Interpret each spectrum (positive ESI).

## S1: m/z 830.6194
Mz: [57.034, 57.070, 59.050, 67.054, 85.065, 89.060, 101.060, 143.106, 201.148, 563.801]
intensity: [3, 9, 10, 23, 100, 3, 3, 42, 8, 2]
Low-mass fragments fit 67.054 C5H7+, 59.050 C3H7O+, 57.070 C4H9+. Formula: undetermined. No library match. RT 10.0 min.

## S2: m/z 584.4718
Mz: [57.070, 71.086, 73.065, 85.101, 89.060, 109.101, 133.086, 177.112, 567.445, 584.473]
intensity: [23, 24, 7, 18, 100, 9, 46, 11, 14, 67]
[M+NH4]+ of C30H62O9; a weak lead is CCCCCCCCCCCCCCOCCOCCOCCOCCOCCOCCOCCOCCO or something close to it. Likely class: Organooxygen compounds. Estimated probability 0.60. RT 10.2 min.
Ranked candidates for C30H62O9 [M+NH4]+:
  0.60 CCCCCCCCCCCCCCOCCOCCOCCOCCOCCOCCOCCOCCO
  0.40 none of these
Peak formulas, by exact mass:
  584.473 precursor
  567.445 C30H63O9+ (loss of NH3)
  109.101 C8H13+
  89.060 C4H9O2+
  85.101 C6H13+
  73.065 C4H9O+
  71.086 C5H11+
  57.070 C4H9+

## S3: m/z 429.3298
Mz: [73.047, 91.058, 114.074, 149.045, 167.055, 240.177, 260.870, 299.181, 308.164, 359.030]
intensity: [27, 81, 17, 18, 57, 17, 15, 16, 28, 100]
Reads as siloxane background ion. Estimated probability 0.95. RT 10.8 min.

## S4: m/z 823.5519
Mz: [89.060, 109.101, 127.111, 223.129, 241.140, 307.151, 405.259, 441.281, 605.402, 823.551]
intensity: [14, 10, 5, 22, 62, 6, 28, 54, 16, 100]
Low-mass fragments fit 109.101 C8H13+, 89.060 C4H9O2+. Formula: undetermined. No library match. RT 10.6 min.

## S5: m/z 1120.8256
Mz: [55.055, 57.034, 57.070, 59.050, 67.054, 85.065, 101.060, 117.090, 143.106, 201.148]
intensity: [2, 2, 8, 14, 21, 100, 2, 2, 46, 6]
Low-mass fragments fit 67.054 C5H7+, 59.050 C3H7O+, 57.070 C4H9+. Formula: undetermined. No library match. RT 10.7 min.

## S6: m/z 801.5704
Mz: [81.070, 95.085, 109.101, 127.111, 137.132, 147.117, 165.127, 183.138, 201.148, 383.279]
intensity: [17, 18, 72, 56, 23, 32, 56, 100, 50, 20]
Low-mass fragments fit 147.117 C11H15+, 137.132 C10H17+, 109.101 C8H13+, 95.085 C7H11+, 81.070 C6H9+. Formula: undetermined. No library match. RT 10.4 min.

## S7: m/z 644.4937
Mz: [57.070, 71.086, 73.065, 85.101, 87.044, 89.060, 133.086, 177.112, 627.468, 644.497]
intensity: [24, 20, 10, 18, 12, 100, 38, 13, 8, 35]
[M+NH4]+ of C32H66O11; a weak lead is CCCCCCCCCCCCOCCOCCOCCOCCOCCOCCOCCOCCOCCOCCO or something close to it. Likely class: Organooxygen compounds. Estimated probability 0.52. RT 9.7 min.
Ranked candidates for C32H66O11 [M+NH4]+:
  0.52 CCCCCCCCCCCCOCCOCCOCCOCCOCCOCCOCCOCCOCCOCCO
  0.48 none of these
Peak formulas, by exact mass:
  644.497 precursor
  627.468 C32H67O11+ (loss of NH3)
  89.060 C4H9O2+
  87.044 C4H7O2+
  85.101 C6H13+
  73.065 C4H9O+
  71.086 C5H11+
  57.070 C4H9+

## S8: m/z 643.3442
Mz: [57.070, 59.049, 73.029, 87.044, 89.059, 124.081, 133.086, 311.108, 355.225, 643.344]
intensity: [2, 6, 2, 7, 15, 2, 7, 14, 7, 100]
Ion C34H52NaO10+, likely [M+Na]+ of C34H52O10; structure open. Estimated probability 0.72. RT 9.5 min.
Peak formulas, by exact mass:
  643.344 precursor
  87.044 C4H7O2+
  73.029 C3H5O2+
  59.049 C3H7O+
  57.070 C4H9+

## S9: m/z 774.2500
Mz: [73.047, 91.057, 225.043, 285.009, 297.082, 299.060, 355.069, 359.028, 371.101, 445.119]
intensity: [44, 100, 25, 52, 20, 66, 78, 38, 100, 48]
Reads as siloxane background ion. Estimated probability 0.95. RT 11.0 min.

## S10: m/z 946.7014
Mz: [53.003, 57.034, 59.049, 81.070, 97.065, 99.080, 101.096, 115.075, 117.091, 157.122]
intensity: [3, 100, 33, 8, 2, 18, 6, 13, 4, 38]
Low-mass fragments fit 81.070 C6H9+, 59.049 C3H7O+, 57.034 C3H5O+. Formula: undetermined. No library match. RT 10.3 min.

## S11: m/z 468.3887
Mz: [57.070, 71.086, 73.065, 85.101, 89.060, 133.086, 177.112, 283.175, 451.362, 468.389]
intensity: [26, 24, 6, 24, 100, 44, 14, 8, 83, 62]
[M+NH4]+ of C24H50O7; a weak lead is Hexaethylene glycol monododecyl ether, CCCCCCCCCCCCOCCOCCOCCOCCOCCOCCO or something close to it. Likely class: Organooxygen compounds. Estimated probability 0.66. RT 9.8 min.
Ranked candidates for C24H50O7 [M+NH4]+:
  0.66 Hexaethylene glycol monododecyl ether, CCCCCCCCCCCCOCCOCCOCCOCCOCCOCCO
  0.34 none of these
Peak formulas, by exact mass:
  468.389 precursor
  451.362 C24H51O7+ (loss of NH3)
  283.175 C12H27O7+ (loss of C12H27N)
  85.101 C6H13+
  73.065 C4H9O+
  71.086 C5H11+
  57.070 C4H9+

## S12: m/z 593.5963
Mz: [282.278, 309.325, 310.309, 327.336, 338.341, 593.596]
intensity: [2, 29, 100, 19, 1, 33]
Likely CCCCCCCCCCCCCCCCCC(=O)NCCNC(=O)CCCCCCCCCCCCCCCCC or a close isomer (C38H76N2O2, [M+H]+). Likely class: Fatty Acyls. Estimated probability 0.75. RT 10.6 min.
Ranked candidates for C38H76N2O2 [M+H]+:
  0.75 CCCCCCCCCCCCCCCCCC(=O)NCCNC(=O)CCCCCCCCCCCCCCCCC
  0.25 none of these
Peak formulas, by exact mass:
  593.596 precursor
  327.336 C20H43N2O+
  310.309 C20H40NO+
  309.325 C20H41N2+

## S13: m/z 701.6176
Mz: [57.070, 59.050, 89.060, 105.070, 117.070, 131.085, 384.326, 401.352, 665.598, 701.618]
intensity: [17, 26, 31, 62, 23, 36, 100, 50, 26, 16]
Tentative composition C44H81N2O4+. Estimated probability 0.64. RT 10.8 min.
Ranked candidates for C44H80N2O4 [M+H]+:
  0.32 CCCCCCC(O)CCCCCCCCCCC(=O)NCc1cccc(CNC(=O)CCCCCCCCCCC(O)CCCCCC)c1
  0.08 CCCCCCC(O)CCCCCCCCCCC(=O)NCc1ccc(CNC(=O)CCCCCCCCCCC(O)CCCCCC)cc1
  0.03 CCC(O)CCCCCCCCCCCCCCC(=O)NCc1cccc(CNC(=O)CCCCCCCCCCCCCCC(O)CC)c1
  0.03 CCCC(O)CCCCCCCCCCCCCC(=O)NCc1cccc(CNC(=O)CCCCCCCCCCCCCC(O)CCC)c1
  0.54 none of these
Peak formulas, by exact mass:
  701.618 precursor
  665.598 C44H77N2O2+ (loss of 2 H2O)
  401.352 C26H45N2O+
  384.326 C26H42NO+
  131.085 C10H11+
  117.070 C9H9+
  105.070 C8H9+
  59.050 C3H7O+
  57.070 C4H9+

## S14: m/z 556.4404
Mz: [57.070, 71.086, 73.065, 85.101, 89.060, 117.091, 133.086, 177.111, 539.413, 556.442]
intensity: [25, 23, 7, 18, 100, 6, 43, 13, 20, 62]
[M+NH4]+ of C28H58O9; a weak lead is Octaethylene glycol monododecyl ether, CCCCCCCCCCCCOCCOCCOCCOCCOCCOCCOCCOCCO or something close to it. Likely class: Organooxygen compounds. Estimated probability 0.60. RT 9.7 min.
Ranked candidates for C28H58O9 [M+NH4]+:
  0.60 Octaethylene glycol monododecyl ether, CCCCCCCCCCCCOCCOCCOCCOCCOCCOCCOCCOCCO
  0.40 none of these
Peak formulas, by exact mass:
  556.442 precursor
  539.413 C28H59O9+ (loss of NH3)
  117.091 C6H13O2+
  89.060 C4H9O2+
  85.101 C6H13+
  73.065 C4H9O+
  71.086 C5H11+
  57.070 C4H9+

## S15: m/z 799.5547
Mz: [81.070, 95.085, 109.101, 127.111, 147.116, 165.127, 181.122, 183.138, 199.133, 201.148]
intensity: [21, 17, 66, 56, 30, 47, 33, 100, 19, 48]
Low-mass fragments fit 109.101 C8H13+, 95.085 C7H11+, 81.070 C6H9+. Formula: undetermined. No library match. RT 10.4 min.

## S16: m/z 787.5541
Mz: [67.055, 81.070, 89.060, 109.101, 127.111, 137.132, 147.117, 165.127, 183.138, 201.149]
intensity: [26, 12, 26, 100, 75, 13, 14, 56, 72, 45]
Low-mass fragments fit 147.117 C11H15+, 109.101 C8H13+, 89.060 C4H9O2+, 81.070 C6H9+, 67.055 C5H7+. Formula: undetermined. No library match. RT 10.4 min.

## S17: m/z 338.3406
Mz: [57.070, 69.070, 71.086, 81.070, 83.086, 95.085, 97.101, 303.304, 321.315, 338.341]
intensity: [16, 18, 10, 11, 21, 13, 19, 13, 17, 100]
Ion C22H44NO+, likely [M+H]+ of C22H43NO; structure open. Likely class: Fatty Acyls. Estimated probability 0.96. RT 10.9 min.
Peak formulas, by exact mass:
  338.341 precursor
  321.315 C22H41O+ (loss of NH3)
  303.304 C22H39+ (loss of H2O + NH3)
  97.101 C7H13+
  95.085 C7H11+
  83.086 C6H11+
  81.070 C6H9+
  71.086 C5H11+
  69.070 C5H9+
  57.070 C4H9+

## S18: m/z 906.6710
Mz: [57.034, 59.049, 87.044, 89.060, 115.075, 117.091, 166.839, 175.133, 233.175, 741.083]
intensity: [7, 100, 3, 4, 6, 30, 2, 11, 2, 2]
Likely CC(O)COC(C)COC(C)COC(C)COC(C)COC(C)COC(C)COC(C)COC(C)COC(C)COC(C)COC(C)COC(C)COC(C)COC(C)CO (C45H92O16, [M+NH4]+). Likely class: Organooxygen compounds. Estimated probability 0.78. RT 9.4 min.
Ranked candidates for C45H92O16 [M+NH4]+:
  0.78 CC(O)COC(C)COC(C)COC(C)COC(C)COC(C)COC(C)COC(C)COC(C)COC(C)COC(C)COC(C)COC(C)COC(C)COC(C)CO
  0.22 none of these
Peak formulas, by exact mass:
  175.133 C9H19O3+
  117.091 C6H13O2+
  115.075 C6H11O2+
  59.049 C3H7O+
  57.034 C3H5O+

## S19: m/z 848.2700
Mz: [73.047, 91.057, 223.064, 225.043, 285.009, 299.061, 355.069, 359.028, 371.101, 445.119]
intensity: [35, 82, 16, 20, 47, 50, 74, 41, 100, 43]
Reads as siloxane background ion. Estimated probability 0.95. RT 11.1 min.

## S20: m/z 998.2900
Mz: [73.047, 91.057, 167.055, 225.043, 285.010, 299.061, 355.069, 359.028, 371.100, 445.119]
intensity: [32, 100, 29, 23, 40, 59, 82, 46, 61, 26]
Reads as siloxane background ion. Estimated probability 0.95. RT 10.8 min.

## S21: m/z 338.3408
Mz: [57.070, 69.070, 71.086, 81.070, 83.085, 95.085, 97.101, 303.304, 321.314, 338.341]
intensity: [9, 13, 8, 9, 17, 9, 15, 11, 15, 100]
Ion C22H44NO+, likely [M+H]+ of C22H43NO; structure open. Likely class: Fatty Acyls. Estimated probability 0.96. RT 10.2 min.
Peak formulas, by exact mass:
  338.341 precursor
  321.314 C22H41O+ (loss of NH3)
  303.304 C22H39+ (loss of H2O + NH3)
  97.101 C7H13+
  95.085 C7H11+
  83.085 C6H11+
  81.070 C6H9+
  71.086 C5H11+
  69.070 C5H9+
  57.070 C4H9+

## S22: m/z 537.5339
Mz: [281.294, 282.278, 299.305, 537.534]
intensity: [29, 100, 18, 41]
Likely N-[2-(hexadecanoylamino)ethyl]hexadecanamide, CCCCCCCCCCCCCCCC(=O)NCCNC(=O)CCCCCCCCCCCCCCC or a close isomer (C34H68N2O2, [M+H]+). Likely class: Fatty Acyls. Estimated probability 0.73. RT 10.8 min.
Ranked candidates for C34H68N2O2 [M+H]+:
  0.73 N-[2-(hexadecanoylamino)ethyl]hexadecanamide, CCCCCCCCCCCCCCCC(=O)NCCNC(=O)CCCCCCCCCCCCCCC
  0.04 2-hexyl-N-[2-(2-hexyldecanoylamino)ethyl]decanamide, CCCCCCCCC(CCCCCC)C(=O)NCCNC(=O)C(CCCCCC)CCCCCCCC
  0.23 none of these
Peak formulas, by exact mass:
  537.534 precursor
  299.305 C18H39N2O+
  282.278 C18H36NO+
  281.294 C18H37N2+

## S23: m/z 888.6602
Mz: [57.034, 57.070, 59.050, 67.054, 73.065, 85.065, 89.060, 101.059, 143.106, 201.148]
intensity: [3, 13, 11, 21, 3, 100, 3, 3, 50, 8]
Low-mass fragments fit 67.054 C5H7+, 59.050 C3H7O+, 57.070 C4H9+. Formula: undetermined. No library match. RT 10.2 min.

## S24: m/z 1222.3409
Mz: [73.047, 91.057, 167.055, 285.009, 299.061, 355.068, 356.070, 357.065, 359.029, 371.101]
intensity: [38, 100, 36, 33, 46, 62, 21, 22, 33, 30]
Reads as siloxane background ion. Estimated probability 0.95. RT 11.3 min.

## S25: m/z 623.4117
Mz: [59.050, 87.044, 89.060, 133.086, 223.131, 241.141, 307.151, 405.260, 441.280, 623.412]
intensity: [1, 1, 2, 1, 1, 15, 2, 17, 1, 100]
Low-mass fragments fit 89.060 C4H9O2+. Ranked ion formulas (unconfirmed): C35H59O9+ 0.08. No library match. RT 10.1 min.

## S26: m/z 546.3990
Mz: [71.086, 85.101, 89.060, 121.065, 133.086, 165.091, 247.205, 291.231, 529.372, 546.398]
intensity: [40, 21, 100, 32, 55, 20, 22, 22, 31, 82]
Tentatively CCCCCCCCCc1ccc(OCCOCCOCCOCCOCCOCCOCCO)cc1 (C29H52O8, [M+NH4]+). Likely class: Phenol ethers. Estimated probability 0.54. RT 9.6 min.
Ranked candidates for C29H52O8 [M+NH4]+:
  0.54 CCCCCCCCCc1ccc(OCCOCCOCCOCCOCCOCCOCCO)cc1
  0.09 CCCCCCC(C)(C)c1ccc(OCCOCCOCCOCCOCCOCCOCCO)cc1
  0.04 CCC(C)CCC(CC)c1ccc(OCCOCCOCCOCCOCCOCCOCCO)cc1
  0.33 none of these
Peak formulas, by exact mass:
  546.398 precursor
  529.372 C29H53O8+ (loss of NH3)
  291.231 C19H31O2+
  247.205 C17H27O+
  165.091 C10H13O2+
  121.065 C8H9O+
  85.101 C6H13+
  71.086 C5H11+

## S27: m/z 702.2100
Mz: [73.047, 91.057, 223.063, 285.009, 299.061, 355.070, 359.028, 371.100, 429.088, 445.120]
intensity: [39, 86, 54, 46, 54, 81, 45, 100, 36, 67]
Reads as siloxane background ion. Estimated probability 0.95. RT 10.9 min.

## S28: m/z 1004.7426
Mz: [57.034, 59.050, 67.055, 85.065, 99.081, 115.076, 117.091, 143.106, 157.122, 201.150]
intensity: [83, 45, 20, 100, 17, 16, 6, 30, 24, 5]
Low-mass fragments fit 67.055 C5H7+, 59.050 C3H7O+, 57.034 C3H5O+. Formula: undetermined. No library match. RT 10.4 min.

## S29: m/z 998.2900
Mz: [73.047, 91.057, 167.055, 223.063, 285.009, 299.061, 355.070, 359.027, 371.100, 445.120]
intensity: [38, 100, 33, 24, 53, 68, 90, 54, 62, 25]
Reads as siloxane background ion. Estimated probability 0.95. RT 11.3 min.

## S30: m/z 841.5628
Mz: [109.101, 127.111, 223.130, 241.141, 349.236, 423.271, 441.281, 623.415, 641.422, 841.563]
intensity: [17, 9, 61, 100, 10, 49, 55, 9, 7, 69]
Low-mass fragments fit 109.101 C8H13+. Formula: undetermined. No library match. RT 10.4 min.

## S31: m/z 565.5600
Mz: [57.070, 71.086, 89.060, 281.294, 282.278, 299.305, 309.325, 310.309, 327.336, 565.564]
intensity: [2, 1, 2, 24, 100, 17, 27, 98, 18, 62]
Likely N-[2-(hexadecanoylamino)ethyl]octadecanamide, CCCCCCCCCCCCCCCCCC(=O)NCCNC(=O)CCCCCCCCCCCCCCC or a close isomer (C36H72N2O2, [M+H]+). Likely class: Fatty Acyls. Estimated probability 0.73. RT 10.6 min.
Ranked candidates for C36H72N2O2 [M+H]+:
  0.73 N-[2-(hexadecanoylamino)ethyl]octadecanamide, CCCCCCCCCCCCCCCCCC(=O)NCCNC(=O)CCCCCCCCCCCCCCC
  0.27 none of these
Peak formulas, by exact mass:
  565.564 precursor
  327.336 C20H43N2O+
  310.309 C20H40NO+
  309.325 C20H41N2+
  299.305 C18H39N2O+
  282.278 C18H36NO+
  281.294 C18H37N2+

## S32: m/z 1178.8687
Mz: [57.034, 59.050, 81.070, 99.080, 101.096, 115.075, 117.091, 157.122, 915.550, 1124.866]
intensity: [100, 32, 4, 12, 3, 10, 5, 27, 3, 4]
Low-mass fragments fit 59.050 C3H7O+, 57.034 C3H5O+. Formula: undetermined. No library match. RT 10.7 min.

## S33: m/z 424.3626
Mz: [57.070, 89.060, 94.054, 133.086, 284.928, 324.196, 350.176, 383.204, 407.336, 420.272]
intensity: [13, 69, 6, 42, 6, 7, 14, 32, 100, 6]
Likely Laureth-5, CCCCCCCCCCCCOCCOCCOCCOCCOCCO or a close isomer (C22H46O6, [M+NH4]+). Likely class: Organooxygen compounds. Estimated probability 0.72. RT 9.8 min.
Ranked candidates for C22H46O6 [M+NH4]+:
  0.72 Laureth-5, CCCCCCCCCCCCOCCOCCOCCOCCOCCO
  0.28 none of these
Peak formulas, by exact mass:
  407.336 C22H47O6+ (loss of NH3)
  57.070 C4H9+

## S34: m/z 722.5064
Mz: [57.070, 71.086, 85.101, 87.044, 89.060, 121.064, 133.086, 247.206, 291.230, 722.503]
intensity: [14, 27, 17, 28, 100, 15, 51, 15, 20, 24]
[M+NH4]+ of C37H68O12; a weak lead is CCCCCCCCCc1ccc(OCCOCCOCCOCCOCCOCCOCCOCCOCCOCCOCCO)cc1 or something close to it. Likely class: Phenol ethers. Estimated probability 0.53. RT 9.6 min.
Ranked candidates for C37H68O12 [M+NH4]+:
  0.37 CCCCCCCCCc1ccc(OCCOCCOCCOCCOCCOCCOCCOCCOCCOCCOCCO)cc1
  0.11 CCCCCCC(C)(C)c1ccc(OCCOCCOCCOCCOCCOCCOCCOCCOCCOCCOCCO)cc1
  0.06 CCC(C)CCC(CC)c1ccc(OCCOCCOCCOCCOCCOCCOCCOCCOCCOCCOCCO)cc1
  0.46 none of these
Peak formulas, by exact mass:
  722.503 precursor
  291.230 C19H31O2+
  247.206 C17H27O+
  121.064 C8H9O+
  89.060 C4H9O2+
  87.044 C4H7O2+
  85.101 C6H13+
  71.086 C5H11+
  57.070 C4H9+

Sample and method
The study covers: Phaeomoniella chlamydospora, Phaeoacremonium aleophilum, Eutypa lata
Acquired on: Q Exactive
Material: fungal culture extract
Dataset: Fungal Siderophores
Keywords: Wine, Fungus, Siderophore
